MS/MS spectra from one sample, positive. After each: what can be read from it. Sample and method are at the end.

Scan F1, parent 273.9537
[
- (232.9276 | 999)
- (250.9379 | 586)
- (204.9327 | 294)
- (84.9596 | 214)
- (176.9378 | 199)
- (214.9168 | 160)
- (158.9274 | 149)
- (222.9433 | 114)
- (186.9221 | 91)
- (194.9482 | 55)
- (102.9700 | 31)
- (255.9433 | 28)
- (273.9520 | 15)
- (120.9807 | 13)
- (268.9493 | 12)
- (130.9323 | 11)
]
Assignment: Likely inorganic or metal-containing ion. Estimated probability 0.80. Elutes at 0.3 min.

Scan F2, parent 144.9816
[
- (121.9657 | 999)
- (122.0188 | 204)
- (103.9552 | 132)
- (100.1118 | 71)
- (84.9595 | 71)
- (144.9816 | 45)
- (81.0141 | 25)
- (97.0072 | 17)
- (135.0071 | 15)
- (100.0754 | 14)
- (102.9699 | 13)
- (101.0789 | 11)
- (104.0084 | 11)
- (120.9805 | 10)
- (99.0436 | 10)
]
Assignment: Likely inorganic or metal-containing ion. Estimated probability 0.80. Elutes at 2.1 min.

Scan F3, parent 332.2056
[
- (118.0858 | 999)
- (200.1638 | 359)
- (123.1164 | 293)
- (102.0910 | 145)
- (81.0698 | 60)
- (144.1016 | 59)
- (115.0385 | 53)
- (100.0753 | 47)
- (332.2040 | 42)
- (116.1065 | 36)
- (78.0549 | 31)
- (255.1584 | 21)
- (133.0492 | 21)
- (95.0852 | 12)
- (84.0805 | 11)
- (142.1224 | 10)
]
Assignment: Ion formula probably C16H30NO6+. Estimated probability 0.68. Elutes at 2.1 min.
Fragment ions: m/z 332.2040 C16H30NO6+ precursor; m/z 200.1638 C11H22NO2+ (C5H8O4 lost); m/z 144.1016 C7H14NO2+ (C9H16O4 lost); m/z 123.1164 C9H15+; m/z 118.0858 C5H12NO2+; m/z 115.0385 C5H7O3+; m/z 102.0910 C5H12NO+; m/z 100.0753 C5H10NO+; m/z 81.0698 C6H9+

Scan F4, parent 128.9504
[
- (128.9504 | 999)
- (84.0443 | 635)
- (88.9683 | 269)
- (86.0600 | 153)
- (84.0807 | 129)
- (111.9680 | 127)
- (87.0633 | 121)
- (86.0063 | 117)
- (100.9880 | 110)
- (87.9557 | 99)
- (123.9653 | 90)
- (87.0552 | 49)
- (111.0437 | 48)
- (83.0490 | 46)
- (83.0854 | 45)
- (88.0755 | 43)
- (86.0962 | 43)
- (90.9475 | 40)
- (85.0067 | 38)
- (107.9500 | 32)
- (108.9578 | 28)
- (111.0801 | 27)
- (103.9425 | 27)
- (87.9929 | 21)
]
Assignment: Not annotated. Elutes at 0.5 min.

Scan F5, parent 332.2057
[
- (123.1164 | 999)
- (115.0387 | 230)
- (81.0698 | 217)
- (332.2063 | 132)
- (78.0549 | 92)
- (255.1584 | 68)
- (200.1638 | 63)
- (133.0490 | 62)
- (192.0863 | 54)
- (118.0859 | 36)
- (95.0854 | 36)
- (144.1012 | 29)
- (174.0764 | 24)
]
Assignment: Ion formula probably C16H30NO6+. Estimated probability 0.68. Elutes at 2.7 min.
Fragment ions: m/z 332.2063 C16H30NO6+ precursor; m/z 255.1584 C14H23O4+ (C2H7NO2 lost); m/z 200.1638 C11H22NO2+ (C5H8O4 lost); m/z 192.0863 C7H14NO5+ (C9H16O lost); m/z 133.0490 C5H9O4+ (C11H21NO2 lost); m/z 123.1164 C9H15+; m/z 115.0387 C5H7O3+; m/z 81.0698 C6H9+; m/z 78.0549 C2H8NO2+

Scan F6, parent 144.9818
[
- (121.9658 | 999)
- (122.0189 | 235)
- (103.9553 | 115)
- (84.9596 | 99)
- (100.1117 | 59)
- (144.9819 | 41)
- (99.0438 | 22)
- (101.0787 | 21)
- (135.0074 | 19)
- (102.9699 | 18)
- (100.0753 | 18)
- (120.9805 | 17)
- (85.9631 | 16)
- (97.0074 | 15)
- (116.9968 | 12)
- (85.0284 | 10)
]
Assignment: Likely inorganic or metal-containing ion. Estimated probability 0.80. Elutes at 0.6 min.

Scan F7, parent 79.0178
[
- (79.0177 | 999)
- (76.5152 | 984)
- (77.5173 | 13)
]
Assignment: Ion formula C5H3O+; adduct and structure open. May be an in-source fragment. Elutes at 0.3 min.

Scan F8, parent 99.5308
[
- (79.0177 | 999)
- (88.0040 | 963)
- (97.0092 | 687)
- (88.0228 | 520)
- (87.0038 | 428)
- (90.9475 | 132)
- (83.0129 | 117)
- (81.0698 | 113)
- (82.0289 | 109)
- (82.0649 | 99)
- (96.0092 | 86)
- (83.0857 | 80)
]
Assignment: Unassigned. Elutes at 1.7 min.

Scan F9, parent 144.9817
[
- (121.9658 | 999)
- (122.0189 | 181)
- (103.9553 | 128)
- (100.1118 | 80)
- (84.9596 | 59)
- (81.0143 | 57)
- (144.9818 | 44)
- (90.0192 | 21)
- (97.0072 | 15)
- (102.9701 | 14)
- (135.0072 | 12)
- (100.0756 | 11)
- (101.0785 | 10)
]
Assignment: Likely inorganic or metal-containing ion. Estimated probability 0.80. Elutes at 2.6 min.

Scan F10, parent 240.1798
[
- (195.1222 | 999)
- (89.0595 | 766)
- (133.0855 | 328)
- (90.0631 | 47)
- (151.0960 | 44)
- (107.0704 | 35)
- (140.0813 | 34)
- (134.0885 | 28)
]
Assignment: Tentatively 3,6,9,12-Tetraoxatetradecan-1-ol, CCOCCOCCOCCOCCO (C10H22O5, [M+NH4]+). Class: Organooxygen compounds. Estimated probability 0.58. Elutes at 9.7 min.
Chance of each structure for C10H22O5 [M+NH4]+: 58% 3,6,9,12-Tetraoxatetradecan-1-ol, CCOCCOCCOCCOCCO; 42% other
Fragment ions: m/z 195.1222 C8H19O5+ (C2H7N lost); m/z 151.0960 C6H15O4+ (C4H11NO lost); m/z 89.0595 C4H9O2+ (C6H17NO3 lost)

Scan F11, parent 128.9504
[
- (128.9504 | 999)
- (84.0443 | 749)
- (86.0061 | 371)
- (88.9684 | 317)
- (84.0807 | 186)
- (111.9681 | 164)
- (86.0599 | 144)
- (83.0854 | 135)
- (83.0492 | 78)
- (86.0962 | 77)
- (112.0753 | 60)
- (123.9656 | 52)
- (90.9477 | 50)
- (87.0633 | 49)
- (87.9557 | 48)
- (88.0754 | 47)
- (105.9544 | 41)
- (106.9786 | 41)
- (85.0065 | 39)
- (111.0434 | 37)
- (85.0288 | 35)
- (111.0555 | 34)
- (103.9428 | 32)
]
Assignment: No annotation. Elutes at 1.1 min.

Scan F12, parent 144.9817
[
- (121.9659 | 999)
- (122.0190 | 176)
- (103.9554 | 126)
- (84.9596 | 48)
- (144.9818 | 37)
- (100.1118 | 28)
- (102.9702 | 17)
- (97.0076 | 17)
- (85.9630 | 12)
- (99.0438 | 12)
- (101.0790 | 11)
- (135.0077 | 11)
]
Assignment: Likely inorganic or metal-containing ion. Estimated probability 0.80. Elutes at 1.5 min.

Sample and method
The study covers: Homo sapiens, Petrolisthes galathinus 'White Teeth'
Acquired on: Q Exactive
Preparation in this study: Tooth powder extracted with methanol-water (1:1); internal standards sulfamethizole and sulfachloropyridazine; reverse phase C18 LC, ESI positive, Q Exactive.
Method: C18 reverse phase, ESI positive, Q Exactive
Extract: methanol-water (1:1)
Data set: phase2 1000 teeth
